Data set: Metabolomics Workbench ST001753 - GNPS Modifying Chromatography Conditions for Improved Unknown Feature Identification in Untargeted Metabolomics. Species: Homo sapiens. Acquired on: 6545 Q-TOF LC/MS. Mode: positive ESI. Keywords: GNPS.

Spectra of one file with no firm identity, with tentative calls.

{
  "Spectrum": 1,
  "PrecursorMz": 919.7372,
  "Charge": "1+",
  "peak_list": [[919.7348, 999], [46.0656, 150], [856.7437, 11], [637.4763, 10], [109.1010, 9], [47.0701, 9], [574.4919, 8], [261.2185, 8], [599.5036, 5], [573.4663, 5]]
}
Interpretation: Low-mass fragments fit 109.1010 C8H13+, 46.0656 C2H8N+.

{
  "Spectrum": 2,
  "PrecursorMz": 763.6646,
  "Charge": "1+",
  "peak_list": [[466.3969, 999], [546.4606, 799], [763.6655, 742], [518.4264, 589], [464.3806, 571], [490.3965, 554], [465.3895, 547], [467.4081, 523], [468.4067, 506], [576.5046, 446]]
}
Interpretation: Not annotated.

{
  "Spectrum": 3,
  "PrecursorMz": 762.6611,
  "peak_list": [[467.4056, 999], [517.4241, 648, "C33H57O4+"], [545.4573, 620, "C35H61O4+"], [489.3927, 491, "C31H53O4+"], [465.3951, 489], [762.6603, 401, "precursor"], [573.4869, 381, "C37H65O4+"], [463.3736, 299], [575.5013, 221, "C37H67O4+"], [745.6386, 192]]
}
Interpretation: Ion formula C47H88NO6+; adduct and structure open. Likely class: Glycerolipids. Estimated probability 1.00.

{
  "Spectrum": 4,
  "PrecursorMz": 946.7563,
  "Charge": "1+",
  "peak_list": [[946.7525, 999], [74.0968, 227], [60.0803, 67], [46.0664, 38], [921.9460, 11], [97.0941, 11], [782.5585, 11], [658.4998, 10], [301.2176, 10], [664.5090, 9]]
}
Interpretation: Low-mass fragments fit 74.0968 C4H12N+, 60.0803 C3H10N+.

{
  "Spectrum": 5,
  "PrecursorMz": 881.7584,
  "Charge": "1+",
  "peak_list": [[881.7571, 999, "precursor"], [599.5027, 100, "C39H67O4+"], [600.5048, 22], [109.1015, 22, "C8H13+"], [261.2183, 17], [265.2531, 15, "C18H33O+"], [863.7433, 14, "C57H99O5+ loss of H2O"], [107.0865, 13], [83.0858, 12, "C6H11+"], [149.0901, 11]]
}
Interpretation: Best ion formula, uncertain: C57H101O6+.

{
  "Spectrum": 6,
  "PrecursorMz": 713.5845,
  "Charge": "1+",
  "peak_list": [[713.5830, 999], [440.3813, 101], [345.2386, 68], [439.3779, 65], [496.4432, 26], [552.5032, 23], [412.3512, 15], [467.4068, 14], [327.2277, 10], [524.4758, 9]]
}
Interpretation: Not annotated.

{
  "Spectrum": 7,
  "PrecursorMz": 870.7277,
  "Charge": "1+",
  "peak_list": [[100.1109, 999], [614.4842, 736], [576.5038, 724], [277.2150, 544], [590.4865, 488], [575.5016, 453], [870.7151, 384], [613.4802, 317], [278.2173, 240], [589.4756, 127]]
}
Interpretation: Not annotated.

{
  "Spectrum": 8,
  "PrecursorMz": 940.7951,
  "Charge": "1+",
  "peak_list": [[905.7571, 999, "C59H101O6+ loss of H2O + NH3"], [46.0653, 989], [603.5345, 652, "C39H71O4+"], [623.5015, 429, "C41H67O4+"], [940.7901, 390, "precursor"], [649.5153, 280], [906.7552, 245, "C58H100NO6+ loss of CH6O"], [577.5129, 215], [83.0852, 173, "C6H11+"], [285.2159, 118]]
}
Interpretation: Best ion formula, uncertain: C59H106NO7+. Estimated probability 0.59.

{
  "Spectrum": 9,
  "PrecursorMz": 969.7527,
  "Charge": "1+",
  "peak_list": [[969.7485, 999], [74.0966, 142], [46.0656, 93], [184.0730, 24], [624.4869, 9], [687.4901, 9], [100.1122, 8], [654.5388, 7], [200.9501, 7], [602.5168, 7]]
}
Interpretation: Low-mass fragments fit 100.1122 C6H14N+, 74.0966 C4H12N+, 46.0656 C2H8N+.

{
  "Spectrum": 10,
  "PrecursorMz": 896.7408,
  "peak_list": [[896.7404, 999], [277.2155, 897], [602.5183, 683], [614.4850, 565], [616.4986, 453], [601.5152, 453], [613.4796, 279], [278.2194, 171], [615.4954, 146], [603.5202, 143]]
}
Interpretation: No annotation.

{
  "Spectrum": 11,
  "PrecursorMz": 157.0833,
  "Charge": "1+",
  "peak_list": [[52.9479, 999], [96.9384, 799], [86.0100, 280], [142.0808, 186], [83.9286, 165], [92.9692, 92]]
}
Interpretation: Reads as inorganic or metal-containing ion. Estimated probability 0.80.

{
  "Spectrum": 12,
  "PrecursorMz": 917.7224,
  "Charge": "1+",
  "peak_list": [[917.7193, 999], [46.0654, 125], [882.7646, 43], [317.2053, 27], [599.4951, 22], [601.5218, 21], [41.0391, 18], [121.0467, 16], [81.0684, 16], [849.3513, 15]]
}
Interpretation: Low-mass fragments fit 46.0654 C2H8N+, 41.0391 C3H5+.

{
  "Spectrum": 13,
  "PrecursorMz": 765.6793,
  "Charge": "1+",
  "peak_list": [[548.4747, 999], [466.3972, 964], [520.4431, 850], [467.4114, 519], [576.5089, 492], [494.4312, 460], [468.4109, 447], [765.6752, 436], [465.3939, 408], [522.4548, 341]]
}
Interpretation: No confident match or formula.

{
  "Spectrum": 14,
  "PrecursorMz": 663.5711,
  "peak_list": [[369.3499, 999, "C27H45+"], [277.2131, 290], [295.2266, 199, "C18H31O3+"], [370.3542, 99], [147.1153, 65], [663.5651, 58, "precursor"], [71.0844, 38], [161.1342, 38], [607.3861, 32], [135.1160, 32]]
}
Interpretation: Best ion formula, uncertain: C45H75O3+. The call may need more than this one scan. Estimated probability 0.66.

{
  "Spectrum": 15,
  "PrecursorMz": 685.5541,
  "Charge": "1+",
  "peak_list": [[685.5521, 999, "precursor"], [317.2070, 119, "C18H30NaO3+"], [318.2101, 5]]
}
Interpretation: Likely the lipid CE 18:3;O (C45H74O3, [M+Na]+). Estimated probability 0.79.

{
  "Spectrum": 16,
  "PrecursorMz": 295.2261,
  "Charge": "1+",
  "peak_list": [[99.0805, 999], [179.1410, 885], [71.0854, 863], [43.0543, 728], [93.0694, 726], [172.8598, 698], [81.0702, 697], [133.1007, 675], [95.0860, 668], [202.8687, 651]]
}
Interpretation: Low-mass fragments fit 133.1007 C10H13+, 99.0805 C6H11O+, 95.0860 C7H11+, 93.0694 C7H9+, 81.0702 C6H9+, 71.0854 C5H11+, 43.0543 C3H7+.

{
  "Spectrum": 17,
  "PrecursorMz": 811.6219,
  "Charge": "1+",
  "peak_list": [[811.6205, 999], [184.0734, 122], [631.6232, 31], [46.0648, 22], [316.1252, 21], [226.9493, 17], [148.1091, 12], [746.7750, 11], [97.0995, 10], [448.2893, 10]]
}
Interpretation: Low-mass fragments fit 46.0648 C2H8N+.

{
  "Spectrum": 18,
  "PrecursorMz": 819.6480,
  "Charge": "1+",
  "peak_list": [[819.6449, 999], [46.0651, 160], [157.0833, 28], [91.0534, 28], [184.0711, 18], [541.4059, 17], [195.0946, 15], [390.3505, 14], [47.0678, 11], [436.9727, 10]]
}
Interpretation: Low-mass fragments fit 91.0534 C7H7+, 46.0651 C2H8N+. Possible markers: 91.0534 (benzyl or tropylium).

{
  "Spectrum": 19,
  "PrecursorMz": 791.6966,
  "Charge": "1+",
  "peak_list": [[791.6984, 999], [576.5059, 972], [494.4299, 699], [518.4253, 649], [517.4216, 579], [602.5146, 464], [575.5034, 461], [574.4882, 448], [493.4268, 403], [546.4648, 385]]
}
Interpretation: Unknown.

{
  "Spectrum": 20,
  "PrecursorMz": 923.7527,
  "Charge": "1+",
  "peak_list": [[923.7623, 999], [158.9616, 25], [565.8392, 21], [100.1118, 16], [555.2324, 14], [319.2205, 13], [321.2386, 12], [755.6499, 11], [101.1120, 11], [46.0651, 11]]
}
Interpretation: Low-mass fragments fit 100.1118 C6H14N+, 46.0651 C2H8N+.

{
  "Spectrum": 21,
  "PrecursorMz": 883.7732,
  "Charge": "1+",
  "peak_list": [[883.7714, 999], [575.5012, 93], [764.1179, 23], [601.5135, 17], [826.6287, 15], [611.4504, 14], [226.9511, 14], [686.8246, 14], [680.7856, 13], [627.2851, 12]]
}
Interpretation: Best ion formula, uncertain: C57H103O6+.

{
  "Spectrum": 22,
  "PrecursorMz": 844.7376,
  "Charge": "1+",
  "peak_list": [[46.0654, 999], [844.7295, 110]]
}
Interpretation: Best ion formula, uncertain: C53H98NO6+. Estimated probability 0.75.

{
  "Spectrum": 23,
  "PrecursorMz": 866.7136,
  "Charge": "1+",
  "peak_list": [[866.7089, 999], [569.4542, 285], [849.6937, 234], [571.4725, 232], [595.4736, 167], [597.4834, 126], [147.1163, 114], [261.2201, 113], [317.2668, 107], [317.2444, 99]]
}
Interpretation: Low-mass fragments fit 147.1163 C11H15+.

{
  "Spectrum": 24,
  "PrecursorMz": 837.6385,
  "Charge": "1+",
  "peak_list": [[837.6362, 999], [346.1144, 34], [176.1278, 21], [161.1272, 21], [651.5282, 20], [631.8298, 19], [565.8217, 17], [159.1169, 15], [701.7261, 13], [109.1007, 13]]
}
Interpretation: Low-mass fragments fit 159.1169 C12H15+, 109.1007 C8H13+.

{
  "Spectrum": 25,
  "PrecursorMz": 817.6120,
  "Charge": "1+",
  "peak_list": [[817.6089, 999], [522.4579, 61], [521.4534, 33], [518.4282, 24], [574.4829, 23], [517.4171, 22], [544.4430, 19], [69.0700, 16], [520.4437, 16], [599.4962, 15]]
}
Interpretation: Low-mass fragments fit 69.0700 C5H9+.

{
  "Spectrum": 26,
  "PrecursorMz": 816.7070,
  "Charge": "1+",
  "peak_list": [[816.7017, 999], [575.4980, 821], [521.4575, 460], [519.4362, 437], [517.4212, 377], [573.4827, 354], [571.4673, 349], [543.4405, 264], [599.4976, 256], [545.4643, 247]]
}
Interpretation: Ion formula C51H94NO6+; adduct and structure open.

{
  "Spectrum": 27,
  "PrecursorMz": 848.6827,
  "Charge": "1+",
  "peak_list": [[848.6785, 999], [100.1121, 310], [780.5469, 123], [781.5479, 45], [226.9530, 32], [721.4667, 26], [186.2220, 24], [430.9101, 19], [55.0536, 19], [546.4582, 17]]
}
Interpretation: Low-mass fragments fit 100.1121 C6H14N+, 55.0536 C4H7+.

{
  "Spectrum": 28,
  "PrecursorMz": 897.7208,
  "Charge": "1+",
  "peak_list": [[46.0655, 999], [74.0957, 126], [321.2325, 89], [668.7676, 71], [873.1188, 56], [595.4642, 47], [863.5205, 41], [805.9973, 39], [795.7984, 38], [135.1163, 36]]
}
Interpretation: Low-mass fragments fit 74.0957 C4H12N+, 46.0655 C2H8N+.

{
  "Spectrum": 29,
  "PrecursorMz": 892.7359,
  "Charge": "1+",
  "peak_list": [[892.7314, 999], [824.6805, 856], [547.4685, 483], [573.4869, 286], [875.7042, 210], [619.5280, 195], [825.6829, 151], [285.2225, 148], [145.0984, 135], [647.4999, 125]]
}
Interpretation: Best ion formula, uncertain: C57H98NO6+.

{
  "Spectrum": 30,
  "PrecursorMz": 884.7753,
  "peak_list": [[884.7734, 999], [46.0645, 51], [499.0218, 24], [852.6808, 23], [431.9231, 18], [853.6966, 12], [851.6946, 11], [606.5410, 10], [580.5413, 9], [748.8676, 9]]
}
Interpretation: Low-mass fragments fit 46.0645 C2H8N+.

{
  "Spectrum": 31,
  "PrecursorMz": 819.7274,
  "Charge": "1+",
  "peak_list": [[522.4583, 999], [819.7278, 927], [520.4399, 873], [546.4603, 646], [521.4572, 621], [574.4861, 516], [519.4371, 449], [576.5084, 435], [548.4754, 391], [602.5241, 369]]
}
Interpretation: No confident match or formula.

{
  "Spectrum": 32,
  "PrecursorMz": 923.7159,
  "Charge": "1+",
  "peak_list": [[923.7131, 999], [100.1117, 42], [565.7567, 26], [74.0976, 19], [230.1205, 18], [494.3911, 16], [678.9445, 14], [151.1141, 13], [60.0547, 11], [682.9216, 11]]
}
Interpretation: Low-mass fragments fit 100.1117 C6H14N+.

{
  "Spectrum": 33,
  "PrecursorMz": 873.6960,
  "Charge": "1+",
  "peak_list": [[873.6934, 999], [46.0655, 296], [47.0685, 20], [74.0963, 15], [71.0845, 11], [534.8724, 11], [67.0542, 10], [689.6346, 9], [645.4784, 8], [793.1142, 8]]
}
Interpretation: Low-mass fragments fit 74.0963 C4H12N+, 46.0655 C2H8N+.

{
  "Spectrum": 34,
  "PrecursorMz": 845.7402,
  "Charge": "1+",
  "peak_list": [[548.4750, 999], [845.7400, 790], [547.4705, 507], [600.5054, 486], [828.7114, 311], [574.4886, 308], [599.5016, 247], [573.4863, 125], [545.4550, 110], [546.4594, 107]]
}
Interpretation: Losses from the precursor: NH3 to 828.7114.
